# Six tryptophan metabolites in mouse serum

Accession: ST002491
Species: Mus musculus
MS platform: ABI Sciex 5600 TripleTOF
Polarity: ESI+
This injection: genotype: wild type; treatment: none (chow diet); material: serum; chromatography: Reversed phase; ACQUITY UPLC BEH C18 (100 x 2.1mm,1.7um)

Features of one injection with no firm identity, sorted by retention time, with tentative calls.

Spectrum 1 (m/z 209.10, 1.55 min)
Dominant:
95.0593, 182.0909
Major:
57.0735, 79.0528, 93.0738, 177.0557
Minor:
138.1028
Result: Reads as inorganic or metal-containing ion. This scan alone may not settle the call.

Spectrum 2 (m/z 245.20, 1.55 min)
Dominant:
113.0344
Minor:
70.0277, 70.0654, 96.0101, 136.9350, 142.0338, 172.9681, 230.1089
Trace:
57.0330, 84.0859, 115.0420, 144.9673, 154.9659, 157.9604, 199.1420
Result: Reads as inorganic or metal-containing ion. This scan alone may not settle the call.

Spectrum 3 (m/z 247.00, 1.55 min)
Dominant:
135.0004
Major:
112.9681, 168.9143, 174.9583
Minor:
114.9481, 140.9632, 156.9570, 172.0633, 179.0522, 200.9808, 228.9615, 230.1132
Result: Reads as inorganic or metal-containing ion. This scan alone may not settle the call.

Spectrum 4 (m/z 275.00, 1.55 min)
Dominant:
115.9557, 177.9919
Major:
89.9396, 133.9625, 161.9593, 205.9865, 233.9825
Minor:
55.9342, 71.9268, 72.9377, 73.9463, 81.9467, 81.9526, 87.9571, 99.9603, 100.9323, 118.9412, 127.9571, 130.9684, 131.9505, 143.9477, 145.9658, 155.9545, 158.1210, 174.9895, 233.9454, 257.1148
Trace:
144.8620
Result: Reads as inorganic or metal-containing ion.

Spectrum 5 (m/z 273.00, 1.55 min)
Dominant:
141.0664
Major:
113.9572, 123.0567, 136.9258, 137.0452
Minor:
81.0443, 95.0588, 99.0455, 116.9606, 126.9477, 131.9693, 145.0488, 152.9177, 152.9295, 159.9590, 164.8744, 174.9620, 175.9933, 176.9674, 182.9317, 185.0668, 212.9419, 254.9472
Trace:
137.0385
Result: Reads as inorganic or metal-containing ion. This scan alone may not settle the call.

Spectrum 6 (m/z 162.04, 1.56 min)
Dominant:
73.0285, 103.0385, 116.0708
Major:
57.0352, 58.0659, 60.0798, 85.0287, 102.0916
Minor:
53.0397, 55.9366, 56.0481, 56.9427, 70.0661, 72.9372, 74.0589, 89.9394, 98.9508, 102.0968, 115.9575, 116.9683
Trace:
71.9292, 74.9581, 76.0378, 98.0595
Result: Small ions: 85.0287 C4H5O2+, 73.0285 C3H5O2+. Possible markers: 85.0287 (the acylcarnitine marker).

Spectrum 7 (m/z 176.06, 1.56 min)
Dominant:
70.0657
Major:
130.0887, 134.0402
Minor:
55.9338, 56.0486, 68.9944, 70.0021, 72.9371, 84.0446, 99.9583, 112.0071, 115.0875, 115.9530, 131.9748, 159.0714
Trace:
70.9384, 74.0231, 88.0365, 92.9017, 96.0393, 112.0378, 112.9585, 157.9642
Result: Reads as inorganic or metal-containing ion. This scan alone may not settle the call.

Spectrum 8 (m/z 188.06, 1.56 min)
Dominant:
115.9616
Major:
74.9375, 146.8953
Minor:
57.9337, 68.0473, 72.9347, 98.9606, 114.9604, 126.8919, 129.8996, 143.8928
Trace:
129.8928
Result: Reads as inorganic or metal-containing ion.

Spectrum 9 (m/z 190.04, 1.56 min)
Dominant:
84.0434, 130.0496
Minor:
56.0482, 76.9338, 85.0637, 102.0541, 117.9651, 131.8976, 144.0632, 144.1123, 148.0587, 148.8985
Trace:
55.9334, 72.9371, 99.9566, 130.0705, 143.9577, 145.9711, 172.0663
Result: Reads as inorganic or metal-containing ion. This scan alone may not settle the call.

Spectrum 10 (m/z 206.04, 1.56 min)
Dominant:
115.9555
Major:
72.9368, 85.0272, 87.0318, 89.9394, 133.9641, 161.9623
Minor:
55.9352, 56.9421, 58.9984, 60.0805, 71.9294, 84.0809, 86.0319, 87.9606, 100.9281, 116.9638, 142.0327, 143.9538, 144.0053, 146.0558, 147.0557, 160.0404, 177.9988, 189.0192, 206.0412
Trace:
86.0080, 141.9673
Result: Reads as inorganic or metal-containing ion.

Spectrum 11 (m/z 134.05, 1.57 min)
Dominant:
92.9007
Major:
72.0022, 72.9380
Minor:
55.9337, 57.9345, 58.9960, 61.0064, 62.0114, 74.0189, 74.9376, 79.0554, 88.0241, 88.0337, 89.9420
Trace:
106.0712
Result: Reads as inorganic or metal-containing ion.

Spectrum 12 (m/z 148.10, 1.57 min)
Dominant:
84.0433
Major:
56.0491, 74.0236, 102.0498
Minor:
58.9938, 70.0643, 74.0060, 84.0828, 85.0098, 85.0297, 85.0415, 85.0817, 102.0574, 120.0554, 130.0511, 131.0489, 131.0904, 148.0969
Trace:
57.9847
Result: Reads as inorganic or metal-containing ion. This scan alone may not settle the call.

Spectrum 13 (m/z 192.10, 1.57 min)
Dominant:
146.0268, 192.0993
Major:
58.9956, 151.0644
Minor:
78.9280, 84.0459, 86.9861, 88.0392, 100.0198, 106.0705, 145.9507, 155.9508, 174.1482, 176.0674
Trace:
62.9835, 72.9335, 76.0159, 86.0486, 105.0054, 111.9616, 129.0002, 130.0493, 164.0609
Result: Reads as inorganic or metal-containing ion. This scan alone may not settle the call.

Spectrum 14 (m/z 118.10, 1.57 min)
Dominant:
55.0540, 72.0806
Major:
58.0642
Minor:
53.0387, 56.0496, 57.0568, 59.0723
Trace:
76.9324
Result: Unassigned.

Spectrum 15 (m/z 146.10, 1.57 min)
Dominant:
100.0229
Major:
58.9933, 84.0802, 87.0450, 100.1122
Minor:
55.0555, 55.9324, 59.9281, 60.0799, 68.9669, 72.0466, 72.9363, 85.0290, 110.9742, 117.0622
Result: Reads as inorganic or metal-containing ion. This scan alone may not settle the call.

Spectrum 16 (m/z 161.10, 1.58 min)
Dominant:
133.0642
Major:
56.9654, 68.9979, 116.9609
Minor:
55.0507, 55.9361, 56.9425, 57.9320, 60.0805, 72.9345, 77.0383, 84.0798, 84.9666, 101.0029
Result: Reads as inorganic or metal-containing ion. This scan alone may not settle the call.

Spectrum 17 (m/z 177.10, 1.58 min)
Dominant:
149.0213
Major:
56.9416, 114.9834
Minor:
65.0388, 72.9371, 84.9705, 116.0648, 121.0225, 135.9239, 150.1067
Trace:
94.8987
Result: Reads as inorganic or metal-containing ion. This scan alone may not settle the call.

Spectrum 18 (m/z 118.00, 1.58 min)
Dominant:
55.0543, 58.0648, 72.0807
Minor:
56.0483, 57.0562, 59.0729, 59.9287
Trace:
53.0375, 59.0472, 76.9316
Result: Reads as inorganic or metal-containing ion. This scan alone may not settle the call.

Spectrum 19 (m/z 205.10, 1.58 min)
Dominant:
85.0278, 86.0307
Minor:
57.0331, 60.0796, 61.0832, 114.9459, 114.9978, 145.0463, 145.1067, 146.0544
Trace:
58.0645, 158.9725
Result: Reads as inorganic or metal-containing ion. This scan alone may not settle the call.
